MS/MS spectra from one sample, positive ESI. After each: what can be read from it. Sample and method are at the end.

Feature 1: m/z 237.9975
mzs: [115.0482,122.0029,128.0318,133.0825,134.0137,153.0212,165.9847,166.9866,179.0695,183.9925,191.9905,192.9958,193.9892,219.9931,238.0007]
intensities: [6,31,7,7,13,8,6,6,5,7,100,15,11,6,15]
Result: Tentative composition C10H8NO2S2+. This scan alone may not settle the call. (p = 0.69). RT = 1.2 min.
Peak formulas, by exact mass: 191.9905 C9H6NS2+ (loss of CH2O2)

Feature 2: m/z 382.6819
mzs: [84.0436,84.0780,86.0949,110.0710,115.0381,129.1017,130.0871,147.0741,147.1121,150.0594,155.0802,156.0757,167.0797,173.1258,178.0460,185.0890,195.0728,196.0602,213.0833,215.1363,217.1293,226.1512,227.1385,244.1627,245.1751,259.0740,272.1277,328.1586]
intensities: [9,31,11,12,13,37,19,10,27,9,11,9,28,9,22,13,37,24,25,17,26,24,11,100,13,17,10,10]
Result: By mass alone: 147.0741 C5H11N2O3+, 115.0381 C5H7O3+, 86.0949 C5H12N+, 84.0436 C4H6NO+. RT = 2.9 min

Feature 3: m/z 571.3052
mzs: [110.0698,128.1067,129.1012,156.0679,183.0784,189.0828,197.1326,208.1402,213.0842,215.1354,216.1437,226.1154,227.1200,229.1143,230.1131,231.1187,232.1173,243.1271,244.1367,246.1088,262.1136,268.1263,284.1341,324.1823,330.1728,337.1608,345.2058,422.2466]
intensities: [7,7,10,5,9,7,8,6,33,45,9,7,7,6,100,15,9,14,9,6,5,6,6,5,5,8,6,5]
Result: Ion C25H43N6O9+, likely [M+H]+ of C25H42N6O9; structure open. Class: Polypeptides. This scan alone may not settle the call. (p = 0.91). RT = 3.0 min.
Possible structures for C25H42N6O9 [M+H]+ (probability): CCC(C)C(NC(=O)C(N)CCC(=O)O)C(=O)NC(C(=O)N1CCCC1C(=O)NC(CC(N)=O)C(=O)O)C(C)C (0.44); none of these (0.56)
Peak formulas, by exact mass: 110.0698 C5H8N3+; 128.1067 C7H14NO+; 129.1012 C6H13N2O+; 183.0784 C13H11O+; 213.0842 C9H13N2O4+; 216.1437 C8H18N5O2+; 226.1154 C10H16N3O3+; 243.1271 C6H19N4O6+; 244.1367 C9H18N5O3+; 268.1263 C12H18N3O4+; 324.1823 C11H26N5O6+

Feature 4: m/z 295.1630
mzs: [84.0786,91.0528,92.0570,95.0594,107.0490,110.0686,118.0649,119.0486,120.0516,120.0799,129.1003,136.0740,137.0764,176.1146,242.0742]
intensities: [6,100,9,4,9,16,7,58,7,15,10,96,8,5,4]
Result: [M+H]+ of C15H22N2O4; probably H-Tyr-Leu-OH, CC(C)CC(NC(=O)C(N)Cc1ccc(O)cc1)C(=O)O or a near isomer. Class: Carboxylic acids and derivatives. (p = 0.89). RT = 3.0 min.
Possible structures for C15H22N2O4 [M+H]+ (probability): H-Tyr-Leu-OH, CC(C)CC(NC(=O)C(N)Cc1ccc(O)cc1)C(=O)O (0.38); H-Tyr-Ile-OH, CCC(C)C(NC(=O)C(N)Cc1ccc(O)cc1)C(=O)O (0.09); none of these (0.53)
Peak formulas, by exact mass: 84.0786 C5H10N+; 91.0528 C7H7+; 95.0594 C5H7N2+; 107.0490 C7H7O+ (loss of C8H16N2O3); 118.0649 C8H8N+ (loss of C7H15NO4); 119.0486 C8H7O+ (loss of C7H16N2O3); 120.0799 C8H10N+ (loss of C7H13NO4); 129.1003 C6H13N2O+ (loss of C9H10O3); 136.0740 C8H10NO+ (loss of C7H13NO3)

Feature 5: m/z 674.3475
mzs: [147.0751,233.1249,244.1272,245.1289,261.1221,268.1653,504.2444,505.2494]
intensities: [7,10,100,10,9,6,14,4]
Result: [M+H]+ of C32H47N7O9; a weak lead is CC(N)C(=O)NC(C(=O)N1CCCC1C(=O)NC(Cc1ccc(O)cc1)C(=O)N1CCCC1C(=O)NC(CCC(N)=O)C(=O)O)C(C)C or something close to it. (p = 0.50). RT = 3.1 min.
Possible structures for C32H47N7O9 [M+H]+ (probability): CC(N)C(=O)NC(C(=O)N1CCCC1C(=O)NC(Cc1ccc(O)cc1)C(=O)N1CCCC1C(=O)NC(CCC(N)=O)C(=O)O)C(C)C (0.50); none of these (0.50)
Peak formulas, by exact mass: 147.0751 C5H11N2O3+; 261.1221 C14H17N2O3+

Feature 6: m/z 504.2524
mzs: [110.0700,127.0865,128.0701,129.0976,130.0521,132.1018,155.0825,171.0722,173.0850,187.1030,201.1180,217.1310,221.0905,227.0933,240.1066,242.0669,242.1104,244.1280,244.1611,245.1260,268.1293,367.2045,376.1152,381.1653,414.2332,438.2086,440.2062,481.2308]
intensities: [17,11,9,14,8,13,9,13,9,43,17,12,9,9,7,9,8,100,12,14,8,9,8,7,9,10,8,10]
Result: By mass alone: 132.1018 C6H14NO2+, 127.0865 C6H11N2O+. RT = 3.1 min

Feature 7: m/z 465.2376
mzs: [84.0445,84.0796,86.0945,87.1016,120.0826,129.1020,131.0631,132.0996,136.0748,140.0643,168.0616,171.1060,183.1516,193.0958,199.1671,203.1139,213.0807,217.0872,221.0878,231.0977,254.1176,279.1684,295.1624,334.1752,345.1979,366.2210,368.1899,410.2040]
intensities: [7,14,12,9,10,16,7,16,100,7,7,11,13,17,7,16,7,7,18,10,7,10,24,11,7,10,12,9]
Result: By mass alone: 86.0945 C5H12N+, 84.0796 C5H10N+, 84.0445 C4H6NO+. RT = 3.7 min

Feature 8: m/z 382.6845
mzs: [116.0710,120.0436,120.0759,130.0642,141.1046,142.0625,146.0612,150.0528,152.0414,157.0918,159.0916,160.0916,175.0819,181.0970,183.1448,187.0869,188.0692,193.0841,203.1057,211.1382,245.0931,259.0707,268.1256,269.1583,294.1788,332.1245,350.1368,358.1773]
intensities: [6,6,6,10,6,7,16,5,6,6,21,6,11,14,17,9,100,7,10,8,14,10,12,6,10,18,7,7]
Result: By mass alone: 130.0642 C9H8N+, 116.0710 C5H10NO2+. RT = 3.8 min

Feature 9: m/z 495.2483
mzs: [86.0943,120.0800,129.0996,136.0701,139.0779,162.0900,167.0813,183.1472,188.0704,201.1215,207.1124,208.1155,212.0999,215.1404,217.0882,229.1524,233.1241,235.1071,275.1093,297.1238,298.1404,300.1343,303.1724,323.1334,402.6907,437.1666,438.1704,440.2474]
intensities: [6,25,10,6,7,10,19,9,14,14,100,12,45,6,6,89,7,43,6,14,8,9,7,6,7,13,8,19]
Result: By mass alone: 120.0800 C8H10N+, 86.0943 C5H12N+. Commonly read as 120.0800 (phenylalanine immonium), though other structures fit. RT = 3.9 min

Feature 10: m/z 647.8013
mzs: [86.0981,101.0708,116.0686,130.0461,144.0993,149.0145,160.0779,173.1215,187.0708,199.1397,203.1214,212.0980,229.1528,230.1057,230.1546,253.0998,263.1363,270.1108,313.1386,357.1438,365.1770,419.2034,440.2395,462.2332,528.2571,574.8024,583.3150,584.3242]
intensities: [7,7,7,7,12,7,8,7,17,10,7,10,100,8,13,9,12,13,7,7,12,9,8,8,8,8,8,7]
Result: By mass alone: 116.0686 C5H10NO2+, 101.0708 C4H9N2O+. RT = 4.1 min

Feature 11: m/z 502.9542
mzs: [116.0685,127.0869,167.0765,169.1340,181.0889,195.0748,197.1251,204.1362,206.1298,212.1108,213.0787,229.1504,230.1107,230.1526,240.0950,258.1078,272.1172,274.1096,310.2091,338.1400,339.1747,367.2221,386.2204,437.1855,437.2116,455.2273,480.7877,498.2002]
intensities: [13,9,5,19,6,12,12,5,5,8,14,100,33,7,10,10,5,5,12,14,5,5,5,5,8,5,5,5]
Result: By mass alone: 127.0869 C6H11N2O+, 116.0685 C5H10NO2+. RT = 4.2 min

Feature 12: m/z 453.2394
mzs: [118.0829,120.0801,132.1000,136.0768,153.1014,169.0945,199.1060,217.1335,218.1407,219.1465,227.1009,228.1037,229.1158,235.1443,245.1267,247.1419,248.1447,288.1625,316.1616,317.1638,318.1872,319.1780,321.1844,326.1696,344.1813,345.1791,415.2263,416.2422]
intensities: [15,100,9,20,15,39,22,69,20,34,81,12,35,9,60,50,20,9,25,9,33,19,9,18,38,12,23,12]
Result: Tentative formulas, best first: C23H37N2O5S+ 0.20. By mass alone: 120.0801 C8H10N+. Commonly read as 120.0801 (phenylalanine immonium), though other structures fit. RT = 4.2 min

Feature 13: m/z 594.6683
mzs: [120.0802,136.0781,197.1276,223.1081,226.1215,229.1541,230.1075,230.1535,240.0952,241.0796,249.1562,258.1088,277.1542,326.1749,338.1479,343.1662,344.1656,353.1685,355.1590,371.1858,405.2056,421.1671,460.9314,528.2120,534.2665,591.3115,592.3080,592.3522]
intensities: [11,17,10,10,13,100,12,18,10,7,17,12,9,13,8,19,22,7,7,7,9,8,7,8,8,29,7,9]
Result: By mass alone: 120.0802 C8H10N+. RT = 4.4 min

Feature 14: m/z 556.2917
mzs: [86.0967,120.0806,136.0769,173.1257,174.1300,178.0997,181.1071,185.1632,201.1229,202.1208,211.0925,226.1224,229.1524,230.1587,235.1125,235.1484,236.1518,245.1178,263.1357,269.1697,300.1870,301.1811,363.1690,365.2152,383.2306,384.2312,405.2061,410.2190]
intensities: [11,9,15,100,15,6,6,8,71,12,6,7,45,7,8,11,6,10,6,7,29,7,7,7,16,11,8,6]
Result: By mass alone: 120.0806 C8H10N+, 86.0967 C5H12N+. RT = 4.5 min

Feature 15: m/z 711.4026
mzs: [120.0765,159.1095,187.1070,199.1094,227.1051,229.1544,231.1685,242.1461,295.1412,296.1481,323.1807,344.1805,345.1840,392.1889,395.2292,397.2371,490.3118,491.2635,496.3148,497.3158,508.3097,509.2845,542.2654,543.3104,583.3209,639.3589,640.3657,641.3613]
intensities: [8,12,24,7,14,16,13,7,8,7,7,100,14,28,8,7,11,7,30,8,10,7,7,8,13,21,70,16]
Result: Unassigned. RT = 4.5 min

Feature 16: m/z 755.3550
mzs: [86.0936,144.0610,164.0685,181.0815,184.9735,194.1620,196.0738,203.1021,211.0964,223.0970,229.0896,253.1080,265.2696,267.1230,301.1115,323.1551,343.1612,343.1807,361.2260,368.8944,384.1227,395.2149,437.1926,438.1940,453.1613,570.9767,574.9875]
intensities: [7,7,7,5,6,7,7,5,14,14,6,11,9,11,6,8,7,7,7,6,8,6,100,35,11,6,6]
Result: Not annotated. RT = 6.1 min

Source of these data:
Source: Mus musculus
MS platform: maXis
Preparation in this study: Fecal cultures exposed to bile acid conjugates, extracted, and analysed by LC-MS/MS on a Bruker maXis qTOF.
This injection: dose: 25 uM; treatment: Leu-conjugated bile acid; method: LC-MS maXis; material: fecal culture
Study: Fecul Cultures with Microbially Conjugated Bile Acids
Tags: Bile acid
Repository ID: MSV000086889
